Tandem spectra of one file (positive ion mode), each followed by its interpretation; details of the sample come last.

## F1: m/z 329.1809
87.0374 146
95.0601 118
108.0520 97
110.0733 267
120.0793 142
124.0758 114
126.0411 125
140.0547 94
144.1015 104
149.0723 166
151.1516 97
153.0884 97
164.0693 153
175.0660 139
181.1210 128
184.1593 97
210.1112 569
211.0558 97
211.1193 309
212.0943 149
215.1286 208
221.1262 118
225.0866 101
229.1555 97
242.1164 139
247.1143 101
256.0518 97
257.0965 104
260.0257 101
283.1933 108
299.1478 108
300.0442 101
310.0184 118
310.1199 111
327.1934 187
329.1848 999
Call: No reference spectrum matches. No confident formula. Fragments with one fitting formula: 144.1015 C7H14NO2+, 124.0758 C7H10NO+, 95.0601 C5H7N2+. RT 85 s.

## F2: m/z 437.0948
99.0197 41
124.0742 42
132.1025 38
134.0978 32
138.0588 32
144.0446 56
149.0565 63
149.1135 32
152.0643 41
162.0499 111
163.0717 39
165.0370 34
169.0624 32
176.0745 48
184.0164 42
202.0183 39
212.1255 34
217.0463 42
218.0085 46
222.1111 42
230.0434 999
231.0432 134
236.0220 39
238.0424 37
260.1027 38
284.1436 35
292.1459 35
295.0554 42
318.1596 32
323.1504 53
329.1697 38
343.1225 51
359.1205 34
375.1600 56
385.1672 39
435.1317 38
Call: Ion formula probably C20H18N2NaO8+. A better scan would help confirm this. RT 87 s.
Fragment ions: 295.0554 C12H11N2O7+ | 230.0434 C12H8NO4+ | 217.0463 C10H10NaO4+ | 149.0565 C7H10NaO2+ | 144.0446 C9H6NO+

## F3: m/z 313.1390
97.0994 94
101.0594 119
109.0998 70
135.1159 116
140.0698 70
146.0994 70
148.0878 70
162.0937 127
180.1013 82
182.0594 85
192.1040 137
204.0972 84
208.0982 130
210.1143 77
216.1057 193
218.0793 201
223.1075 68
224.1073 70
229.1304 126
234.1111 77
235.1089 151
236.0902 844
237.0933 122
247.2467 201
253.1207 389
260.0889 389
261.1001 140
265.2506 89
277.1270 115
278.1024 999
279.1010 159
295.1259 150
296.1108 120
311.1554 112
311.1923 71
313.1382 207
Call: Ion formula probably C14H21N2O6+. A better scan would help confirm this. RT 92 s.

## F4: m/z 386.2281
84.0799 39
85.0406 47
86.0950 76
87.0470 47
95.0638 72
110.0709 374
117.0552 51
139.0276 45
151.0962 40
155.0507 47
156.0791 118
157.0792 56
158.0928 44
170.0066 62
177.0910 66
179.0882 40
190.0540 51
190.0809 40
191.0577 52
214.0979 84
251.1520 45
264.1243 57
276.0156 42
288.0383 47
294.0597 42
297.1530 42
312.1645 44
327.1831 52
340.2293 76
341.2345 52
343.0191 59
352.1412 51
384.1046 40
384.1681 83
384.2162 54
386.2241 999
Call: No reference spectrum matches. No confident formula. Fragments with one fitting formula: 151.0962 C6H15O4+, 110.0709 C5H8N3+, 84.0799 C5H10N+. RT 101 s.

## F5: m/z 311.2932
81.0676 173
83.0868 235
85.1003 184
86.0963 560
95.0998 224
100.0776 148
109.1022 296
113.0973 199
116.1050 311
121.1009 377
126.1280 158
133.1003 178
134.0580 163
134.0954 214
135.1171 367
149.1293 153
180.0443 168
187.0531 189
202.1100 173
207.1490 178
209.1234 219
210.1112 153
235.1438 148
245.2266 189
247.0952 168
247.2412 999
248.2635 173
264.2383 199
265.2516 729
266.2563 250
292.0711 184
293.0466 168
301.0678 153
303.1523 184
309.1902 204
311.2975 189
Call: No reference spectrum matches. No confident formula. Precursor loses C2H6O to 265.2516. Fragments with one fitting formula: 86.0963 C5H12N+. RT 114 s.

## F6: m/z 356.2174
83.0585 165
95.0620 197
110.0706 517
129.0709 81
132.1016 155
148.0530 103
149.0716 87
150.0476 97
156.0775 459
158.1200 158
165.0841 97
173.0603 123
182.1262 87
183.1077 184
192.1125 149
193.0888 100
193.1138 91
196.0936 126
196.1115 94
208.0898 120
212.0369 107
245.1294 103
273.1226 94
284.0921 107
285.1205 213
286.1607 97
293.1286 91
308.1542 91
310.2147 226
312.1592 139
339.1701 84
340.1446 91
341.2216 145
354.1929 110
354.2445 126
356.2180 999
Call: Ion formula probably C17H30N3O5+. RT 124 s.

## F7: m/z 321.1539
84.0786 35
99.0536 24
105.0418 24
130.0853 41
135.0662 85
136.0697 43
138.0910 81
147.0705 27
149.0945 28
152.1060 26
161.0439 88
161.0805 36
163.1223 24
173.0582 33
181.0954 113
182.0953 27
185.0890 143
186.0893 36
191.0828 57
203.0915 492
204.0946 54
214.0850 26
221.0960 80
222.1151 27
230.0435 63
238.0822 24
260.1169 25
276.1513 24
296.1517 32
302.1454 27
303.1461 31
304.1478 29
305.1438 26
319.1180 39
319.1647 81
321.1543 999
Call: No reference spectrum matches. Candidate ion formulas, none certain: C14H25O8+ (22% of fragment height). Fragments with one fitting formula: 161.0805 C7H13O4+, 138.0910 C8H12NO+, 135.0662 C6H7N4+. RT 134 s.

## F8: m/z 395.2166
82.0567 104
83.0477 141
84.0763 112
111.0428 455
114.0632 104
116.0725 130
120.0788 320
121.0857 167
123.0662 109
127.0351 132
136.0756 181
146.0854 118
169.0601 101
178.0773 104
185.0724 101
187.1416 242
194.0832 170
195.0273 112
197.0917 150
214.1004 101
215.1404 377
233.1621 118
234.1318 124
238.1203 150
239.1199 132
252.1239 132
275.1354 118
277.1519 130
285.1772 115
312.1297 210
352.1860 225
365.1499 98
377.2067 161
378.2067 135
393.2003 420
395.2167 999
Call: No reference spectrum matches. Candidate ion formulas, none certain: C19H28N6NaO2+ (77% of fragment height). Precursor loses H2O to 377.2067. Fragments with one fitting formula: 169.0601 C7H9N2O3+, 136.0756 C8H10NO+, 123.0662 C5H7N4+, 121.0857 C5H13O3+. RT 135 s.

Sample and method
Organism or sample type: Homo sapiens
Acquired on: maXis
Material: feces
Clinical group: liver cirrhosis
Method: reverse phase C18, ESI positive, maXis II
Extract: methanol-water (1:1)
Dataset: twin study
Keywords: fecal, NAFLD, twins
